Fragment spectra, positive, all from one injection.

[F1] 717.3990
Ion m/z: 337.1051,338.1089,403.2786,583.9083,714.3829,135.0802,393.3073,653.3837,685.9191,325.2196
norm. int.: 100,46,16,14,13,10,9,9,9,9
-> No confident formula. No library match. It comes off at 438 s.

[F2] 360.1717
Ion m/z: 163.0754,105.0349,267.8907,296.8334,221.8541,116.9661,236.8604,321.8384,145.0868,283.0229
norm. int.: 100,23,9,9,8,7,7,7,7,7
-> Best ion formula, uncertain: C19H23FN3O3+. (p = 0.81). It comes off at 725 s.
Assigned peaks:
105.0349: C4H6FO2+

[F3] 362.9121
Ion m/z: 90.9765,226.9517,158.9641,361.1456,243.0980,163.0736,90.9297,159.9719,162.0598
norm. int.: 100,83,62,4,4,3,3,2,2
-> Likely inorganic or metal-containing ion. (p = 0.80). It comes off at 634 s.

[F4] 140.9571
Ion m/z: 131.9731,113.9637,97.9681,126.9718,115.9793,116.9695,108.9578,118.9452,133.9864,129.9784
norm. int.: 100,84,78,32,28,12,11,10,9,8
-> Likely inorganic or metal-containing ion. (p = 0.80). It comes off at 675 s.

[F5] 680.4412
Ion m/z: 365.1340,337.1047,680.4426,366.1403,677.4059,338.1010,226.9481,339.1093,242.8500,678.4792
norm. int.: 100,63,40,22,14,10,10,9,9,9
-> Candidate ion formulas, none certain: C34H66NO10S+ (58% of fragment height). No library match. It comes off at 495 s.

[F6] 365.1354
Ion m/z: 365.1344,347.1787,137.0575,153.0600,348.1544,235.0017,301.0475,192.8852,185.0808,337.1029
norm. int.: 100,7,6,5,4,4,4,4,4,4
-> Best ion formula, uncertain: C20H22NaO5+. It comes off at 115 s.

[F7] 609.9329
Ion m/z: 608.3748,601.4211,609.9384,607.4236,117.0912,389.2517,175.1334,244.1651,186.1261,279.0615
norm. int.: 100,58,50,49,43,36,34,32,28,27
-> By mass alone: 117.0912 C6H13O2+. No confident formula. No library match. It comes off at 445 s.

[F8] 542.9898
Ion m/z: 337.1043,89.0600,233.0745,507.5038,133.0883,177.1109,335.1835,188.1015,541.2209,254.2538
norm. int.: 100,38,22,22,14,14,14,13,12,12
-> By mass alone: 89.0600 C4H9O2+. No confident formula. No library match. It comes off at 223 s.

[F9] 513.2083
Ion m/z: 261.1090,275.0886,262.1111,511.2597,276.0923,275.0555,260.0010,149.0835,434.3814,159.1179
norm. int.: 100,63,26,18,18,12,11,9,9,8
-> Best ion formula, uncertain: C26H34NaO9+. (p = 0.60). It comes off at 245 s.
Assigned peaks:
275.0886: C13H16NaO5+
275.0555: C14H11O6+
261.1090: C13H18NaO4+

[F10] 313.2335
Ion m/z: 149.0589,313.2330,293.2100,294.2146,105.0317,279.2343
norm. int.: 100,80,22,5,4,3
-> Best ion formula, uncertain: C16H34NaO4+. Another ion of the same compound would help confirm this. It comes off at 333 s.

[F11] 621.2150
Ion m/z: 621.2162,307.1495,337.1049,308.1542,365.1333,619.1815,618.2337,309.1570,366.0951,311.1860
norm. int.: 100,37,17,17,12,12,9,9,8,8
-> Best ion formula, uncertain: C28H38NaO14+. A better scan would help confirm this. It comes off at 175 s.

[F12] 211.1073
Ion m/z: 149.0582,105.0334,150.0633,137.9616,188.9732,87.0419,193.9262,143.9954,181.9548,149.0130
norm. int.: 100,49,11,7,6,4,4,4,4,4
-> Best ion formula, uncertain: C10H15N2O3+. The call may need more than this one scan. Some main peaks are unassigned, so the spectrum may be mixed. It comes off at 726 s.

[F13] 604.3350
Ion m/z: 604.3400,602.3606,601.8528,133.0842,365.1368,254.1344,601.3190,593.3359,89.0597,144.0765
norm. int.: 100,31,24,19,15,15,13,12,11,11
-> By mass alone: 144.0765 C5H10N3O2+, 89.0597 C4H9O2+. No confident formula. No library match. It comes off at 207 s.

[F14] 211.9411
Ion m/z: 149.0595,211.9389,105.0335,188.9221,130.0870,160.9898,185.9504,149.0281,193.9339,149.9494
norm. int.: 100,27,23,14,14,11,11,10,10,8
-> Best ion formula, uncertain: C3H3NO6PS+. A better scan would help confirm this. Some main peaks are unassigned, so the spectrum may be mixed. It comes off at 676 s.

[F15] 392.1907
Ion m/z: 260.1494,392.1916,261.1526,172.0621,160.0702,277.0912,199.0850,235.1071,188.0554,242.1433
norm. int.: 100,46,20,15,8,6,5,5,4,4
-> C18H26N5O5+; most likely C18H25N5O5 as [M+H]+. No structure assigned. Class: Purine nucleosides. A better scan would help confirm this. (p = 0.90). It comes off at 166 s.
Candidates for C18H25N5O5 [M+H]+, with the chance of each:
CCCCCC(O)c1cnc2c3ncn(C4OC(CO)C(O)C4O)c3ncn12 (in silico) (0.16)
CCCCCC(O)C#Cc1nc(N)c2ncn(C3OC(CO)C(O)C3O)c2n1 (0.09)
something else (0.75)
Assigned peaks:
392.1916: C18H26N5O5+ precursor
277.0912: C12H13N4O4+
235.1071: C12H15N2O3+
172.0621: C8H6N5+

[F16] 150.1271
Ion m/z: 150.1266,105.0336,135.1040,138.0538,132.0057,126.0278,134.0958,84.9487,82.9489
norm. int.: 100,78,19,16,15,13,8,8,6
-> Best ion formula, uncertain: C10H16N+. It comes off at 73 s.

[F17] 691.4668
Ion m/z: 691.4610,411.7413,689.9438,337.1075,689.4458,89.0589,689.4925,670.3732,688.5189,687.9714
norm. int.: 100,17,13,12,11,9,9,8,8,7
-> By mass alone: 89.0589 C4H9O2+. No confident formula. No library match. It comes off at 422 s.

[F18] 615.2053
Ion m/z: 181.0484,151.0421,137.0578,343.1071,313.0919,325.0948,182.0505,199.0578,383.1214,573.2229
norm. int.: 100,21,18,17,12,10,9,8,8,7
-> Best ion formula, uncertain: C31H35O13+. A better scan would help confirm this. (p = 0.79). It comes off at 166 s.
Assigned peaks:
313.0919: C14H17O8+
181.0484: C9H9O4+

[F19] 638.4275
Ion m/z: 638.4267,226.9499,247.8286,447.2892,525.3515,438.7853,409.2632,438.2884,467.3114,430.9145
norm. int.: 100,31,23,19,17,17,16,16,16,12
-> No confident formula. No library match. It comes off at 584 s.

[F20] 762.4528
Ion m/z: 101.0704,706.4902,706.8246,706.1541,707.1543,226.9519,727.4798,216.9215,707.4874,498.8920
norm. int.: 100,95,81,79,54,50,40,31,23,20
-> By mass alone: 101.0704 C4H9N2O+. No confident formula. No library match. It comes off at 635 s.

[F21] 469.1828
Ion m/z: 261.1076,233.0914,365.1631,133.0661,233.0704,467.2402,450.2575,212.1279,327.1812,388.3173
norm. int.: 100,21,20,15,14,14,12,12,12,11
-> Best ion formula, uncertain: C24H30NaO8+. A better scan would help confirm this. It comes off at 265 s.

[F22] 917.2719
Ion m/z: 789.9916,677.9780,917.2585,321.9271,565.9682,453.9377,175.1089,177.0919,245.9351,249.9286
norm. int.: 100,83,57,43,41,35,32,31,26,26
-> No confident formula. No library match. It comes off at 251 s.

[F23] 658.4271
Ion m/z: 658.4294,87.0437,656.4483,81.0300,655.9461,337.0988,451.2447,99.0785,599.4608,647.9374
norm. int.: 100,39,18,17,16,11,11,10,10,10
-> By mass alone: 87.0437 C4H7O2+. No confident formula. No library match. It comes off at 498 s.

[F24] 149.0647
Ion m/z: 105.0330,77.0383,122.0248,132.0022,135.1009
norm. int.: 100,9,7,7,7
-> No confident formula. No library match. It comes off at 771 s.

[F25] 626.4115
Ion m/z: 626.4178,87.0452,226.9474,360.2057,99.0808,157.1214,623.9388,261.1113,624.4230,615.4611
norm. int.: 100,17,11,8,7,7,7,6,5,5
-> By mass alone: 99.0808 C6H11O+. No confident formula. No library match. It comes off at 471 s.

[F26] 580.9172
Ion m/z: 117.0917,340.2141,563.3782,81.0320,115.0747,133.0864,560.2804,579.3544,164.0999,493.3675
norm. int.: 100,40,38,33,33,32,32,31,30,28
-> By mass alone: 133.0864 C6H13O3+, 117.0917 C6H13O2+. No confident formula. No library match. It comes off at 432 s.

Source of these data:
Species: Homo sapiens
MS platform: maXis
Material: feces
Title: Danone fermentation study
